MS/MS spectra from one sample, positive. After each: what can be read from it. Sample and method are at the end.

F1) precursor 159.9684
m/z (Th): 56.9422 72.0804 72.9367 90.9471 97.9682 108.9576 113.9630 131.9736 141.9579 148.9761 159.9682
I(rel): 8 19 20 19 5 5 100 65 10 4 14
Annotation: Likely inorganic or metal-containing ion. Elutes at 0.1 min.

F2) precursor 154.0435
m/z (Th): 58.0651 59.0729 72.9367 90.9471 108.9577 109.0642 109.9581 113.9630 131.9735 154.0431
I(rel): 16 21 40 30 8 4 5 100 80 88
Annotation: Reads as iron adduct ion (FeC7H14+). Elutes at 0.2 min.

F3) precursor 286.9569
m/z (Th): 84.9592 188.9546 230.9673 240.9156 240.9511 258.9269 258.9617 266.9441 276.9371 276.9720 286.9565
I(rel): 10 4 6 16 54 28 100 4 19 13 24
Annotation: Likely inorganic or metal-containing ion. Elutes at 0.6 min.

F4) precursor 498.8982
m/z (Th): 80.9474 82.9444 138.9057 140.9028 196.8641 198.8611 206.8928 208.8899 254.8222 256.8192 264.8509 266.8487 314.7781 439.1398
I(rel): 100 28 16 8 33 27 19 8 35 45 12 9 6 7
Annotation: Likely inorganic or metal-containing ion. Elutes at 0.6 min.

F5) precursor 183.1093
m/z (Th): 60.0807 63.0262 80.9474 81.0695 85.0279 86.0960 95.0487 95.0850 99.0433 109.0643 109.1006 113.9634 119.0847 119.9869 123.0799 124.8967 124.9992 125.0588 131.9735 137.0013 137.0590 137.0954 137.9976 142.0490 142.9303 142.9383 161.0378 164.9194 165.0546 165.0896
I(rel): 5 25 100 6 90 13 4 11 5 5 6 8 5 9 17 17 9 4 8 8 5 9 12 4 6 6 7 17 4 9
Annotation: The ion is C7H16N2NaO2+. This ion alone may not settle the call. Some main peaks are unassigned, so the spectrum may be mixed. Elutes at 0.6 min.

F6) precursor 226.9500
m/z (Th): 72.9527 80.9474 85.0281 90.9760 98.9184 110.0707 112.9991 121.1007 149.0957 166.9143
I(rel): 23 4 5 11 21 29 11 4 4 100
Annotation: No confident formula. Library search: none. Elutes at 0.6 min.

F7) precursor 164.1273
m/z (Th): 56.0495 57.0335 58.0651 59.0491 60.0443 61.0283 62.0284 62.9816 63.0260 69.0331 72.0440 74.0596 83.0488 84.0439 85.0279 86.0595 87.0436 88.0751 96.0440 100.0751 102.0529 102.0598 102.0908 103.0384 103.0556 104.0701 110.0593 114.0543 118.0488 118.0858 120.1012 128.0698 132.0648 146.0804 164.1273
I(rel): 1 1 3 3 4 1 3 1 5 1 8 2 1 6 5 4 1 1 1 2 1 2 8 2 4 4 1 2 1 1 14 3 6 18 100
assignment: [C3H6N+ (loss of C4H12O3)] [C3H5O+ (loss of C4H13NO2)] [C3H8N+ (loss of C4H10O3)] [C3H7O+ (loss of C4H11NO2)] [C2H6NO+ (loss of C5H12O2)] [C2H5O2+ (loss of C5H13NO)] - - - [C4H5O+ (loss of C3H13NO2)] [C3H6NO+ (loss of C4H12O2)] [C3H8NO+ (loss of C4H10O2)] [C5H7O+ (loss of C2H11NO2)] [C4H6NO+ (loss of C3H12O2)] [C4H5O2+ (loss of C3H13NO)] [C4H8NO+ (loss of C3H10O2)] [C4H7O2+ (loss of C3H11NO)] [C4H10NO+ (loss of C3H8O2)] - [C5H10NO+ (loss of C2H8O2)] - - [C5H12NO+ (loss of C2H6O2)] - - [C4H10NO2+ (loss of C3H8O)] - - - [C5H12NO2+ (loss of C2H6O)] [C5H14NO2+ (loss of C2H4O)] - - - [precursor]
Annotation: C7H18NO3+; most likely C7H18NO3 as [M]+. No structure assigned. Elutes at 0.6 min.
Possible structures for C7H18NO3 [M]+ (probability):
tris(2-hydroxyethyl)-methylazanium, C[N+](CCO)(CCO)CCO: 0.22
something else: 0.78

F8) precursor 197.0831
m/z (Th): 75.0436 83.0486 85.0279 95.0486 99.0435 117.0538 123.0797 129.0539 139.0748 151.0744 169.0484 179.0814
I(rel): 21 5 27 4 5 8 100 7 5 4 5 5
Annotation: The ion is C7H17O4S+. This ion alone may not settle the call. Some main peaks are unassigned, so the spectrum may be mixed. Elutes at 0.7 min.

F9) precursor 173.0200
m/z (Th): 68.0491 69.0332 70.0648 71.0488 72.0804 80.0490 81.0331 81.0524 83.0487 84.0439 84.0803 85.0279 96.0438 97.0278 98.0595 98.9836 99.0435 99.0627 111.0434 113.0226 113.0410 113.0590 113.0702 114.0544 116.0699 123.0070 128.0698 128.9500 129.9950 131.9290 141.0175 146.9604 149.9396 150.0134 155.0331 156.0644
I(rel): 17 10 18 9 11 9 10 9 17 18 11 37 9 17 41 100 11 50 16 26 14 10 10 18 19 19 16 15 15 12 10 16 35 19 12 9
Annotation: Small ions: 97.0278 C5H5O2+, 96.0438 C5H6NO+, 85.0279 C4H5O2+, 84.0439 C4H6NO+, 81.0331 C5H5O+, 69.0332 C4H5O+. Often a marker: 84.0439 (glutamate or glutamine fragment); isomers are possible. No confident formula. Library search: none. Elutes at 0.7 min.

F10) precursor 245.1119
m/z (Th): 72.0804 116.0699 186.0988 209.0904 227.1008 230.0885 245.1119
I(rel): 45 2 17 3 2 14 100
assignment: [C4H10N+ (loss of C6H7NO5)] [C5H10NO2+ (loss of C5H7NO3)] - [C10H13N2O3+ (loss of 2 H2O)] [C10H15N2O4+ (loss of H2O)] [C9H14N2O5+•] [precursor]
Annotation: [M+H]+ of C10H16N2O5, probably palythine, COC1C(=N)CC(O)(CO)CC1=NCC(=O)O. Class: Carboxylic acids and derivatives. Elutes at 0.7 min.
Possible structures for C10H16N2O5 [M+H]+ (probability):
palythine, COC1C(=N)CC(O)(CO)CC1=NCC(=O)O: 0.83
something else: 0.17

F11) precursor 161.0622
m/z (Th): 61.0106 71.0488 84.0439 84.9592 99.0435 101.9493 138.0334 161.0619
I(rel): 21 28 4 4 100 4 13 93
assignment: [C2H5S+ (loss of C5H8O2)] [C4H7O+ (loss of C3H6OS)] - - [C5H7O2+ (loss of C2H6S)] - - [precursor]
Annotation: Tentative composition C7H13O2S+. Elutes at 0.8 min.

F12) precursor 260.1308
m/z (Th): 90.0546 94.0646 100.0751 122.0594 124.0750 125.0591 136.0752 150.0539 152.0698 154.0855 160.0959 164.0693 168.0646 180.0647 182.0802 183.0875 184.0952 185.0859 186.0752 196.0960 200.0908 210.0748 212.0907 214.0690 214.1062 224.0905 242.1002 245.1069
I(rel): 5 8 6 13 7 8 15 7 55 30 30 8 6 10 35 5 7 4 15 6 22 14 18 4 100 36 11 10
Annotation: C11H19N2O5+; most likely C11H18N2O5 as [M+H]+. No structure assigned. The selected precursor is its M+1 isotope peak. Elutes at 0.8 min.

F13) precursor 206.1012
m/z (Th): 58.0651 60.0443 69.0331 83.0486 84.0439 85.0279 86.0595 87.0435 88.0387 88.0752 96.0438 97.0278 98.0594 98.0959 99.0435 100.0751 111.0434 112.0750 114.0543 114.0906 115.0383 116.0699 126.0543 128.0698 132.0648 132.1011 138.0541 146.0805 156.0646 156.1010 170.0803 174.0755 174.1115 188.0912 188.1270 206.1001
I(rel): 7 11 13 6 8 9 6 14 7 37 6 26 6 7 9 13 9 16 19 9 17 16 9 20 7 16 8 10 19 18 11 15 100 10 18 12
assignment: [C3H8N+ (loss of C5H8O5)] [C2H6NO+ (loss of C6H10O4)] [C4H5O+ (loss of C4H11NO4)] [C5H7O+ (loss of C3H9NO4)] [C4H6NO+ (loss of C4H10O4)] [C4H5O2+ (loss of C4H11NO3)] [C4H8NO+ (loss of C4H8O4)] [C4H7O2+ (loss of C4H9NO3)] [C3H6NO2+ (loss of C5H10O3)] [C4H10NO+ (loss of C4H6O4)] [C5H6NO+ (loss of C3H10O4)] [C5H5O2+ (loss of C3H11NO3)] [C5H8NO+ (loss of C3H8O4)] [C6H12N+ (loss of C2H4O5)] [C5H7O2+ (loss of C3H9NO3)] [C5H10NO+ (loss of C3H6O4)] [C6H7O2+ (loss of C2H9NO3)] [C6H10NO+ (loss of C2H6O4)] [C5H8NO2+ (loss of C3H8O3)] [C6H12NO+ (loss of C2H4O4)] [C5H7O3+ (loss of C3H9NO2)] [C5H10NO2+ (loss of C3H6O3)] [C6H8NO2+ (loss of C2H8O3)] [C6H10NO2+ (loss of C2H6O3)] [C5H10NO3+ (loss of C3H6O2)] [C6H14NO2+ (loss of C2H2O3)] [C7H8NO2+ (loss of CH8O3)] [C6H12NO3+ (loss of C2H4O2)] [C7H10NO3+ (loss of CH6O2)] - [C8H12NO3+ (loss of 2 H2O)] [C7H12NO4+ (loss of CH4O)] - [C8H14NO4+ (loss of H2O)] - [precursor]
Annotation: C8H16NO5+; most likely C8H15NO5 as [M+H]+. No structure assigned. Elutes at 0.9 min.

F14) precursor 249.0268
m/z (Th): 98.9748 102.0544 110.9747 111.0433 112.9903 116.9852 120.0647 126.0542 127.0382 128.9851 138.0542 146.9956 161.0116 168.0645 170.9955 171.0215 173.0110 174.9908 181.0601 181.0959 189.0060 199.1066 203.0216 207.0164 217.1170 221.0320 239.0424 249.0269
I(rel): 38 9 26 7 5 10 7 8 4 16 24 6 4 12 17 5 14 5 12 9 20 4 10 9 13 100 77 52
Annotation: Reads as calcium adduct ion (CaC7H13O7+). Elutes at 0.9 min.

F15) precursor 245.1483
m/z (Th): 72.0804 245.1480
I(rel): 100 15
assignment: [C4H10N+ (loss of C7H11NO4)] [precursor]
Annotation: The ion is C11H21N2O4+. This scan alone may not settle the call. Elutes at 1.0 min.

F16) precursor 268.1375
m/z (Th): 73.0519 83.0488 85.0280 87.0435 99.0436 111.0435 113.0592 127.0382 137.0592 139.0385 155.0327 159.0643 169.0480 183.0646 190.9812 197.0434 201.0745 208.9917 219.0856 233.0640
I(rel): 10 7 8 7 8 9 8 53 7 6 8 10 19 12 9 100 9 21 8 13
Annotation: Tentative composition C10H22NO7+. This ion alone may not settle the call. Elutes at 1.0 min.

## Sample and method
Listed for the study as a whole: environmental samples, Synechococcus
Instrument: Q Exactive Plus
Preparation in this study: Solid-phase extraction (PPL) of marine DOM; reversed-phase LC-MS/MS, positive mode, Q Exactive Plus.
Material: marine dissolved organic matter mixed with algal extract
Method: positive mode MS2, Q Exactive Plus
Title: DOM Inter-Laboratory-LCMS-2021-Lab030
